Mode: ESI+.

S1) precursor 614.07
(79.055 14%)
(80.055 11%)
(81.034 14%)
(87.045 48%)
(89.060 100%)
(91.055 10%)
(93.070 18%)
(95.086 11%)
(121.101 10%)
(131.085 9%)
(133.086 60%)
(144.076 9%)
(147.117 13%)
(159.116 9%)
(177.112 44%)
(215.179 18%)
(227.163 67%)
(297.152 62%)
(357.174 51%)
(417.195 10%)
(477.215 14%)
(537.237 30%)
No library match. No formula scored well. By mass alone: 159.116 C12H15+, 147.117 C11H15+, 144.076 C5H10N3O2+, 131.085 C10H11+, 121.101 C9H13+, 95.086 C7H11+, 93.070 C7H9+, 91.055 C7H7+, 89.060 C4H9O2+, 87.045 C4H7O2+, 81.034 C5H5O+, 79.055 C6H7+. Possible markers: 89.060 (polyethylene glycol unit). Retention time: 5.1 min.

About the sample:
Species: Homo sapiens
Mass spectrometer: Q Exactive
This injection: material: feces; method: Q Exactive
Study: AMG SeedGrant
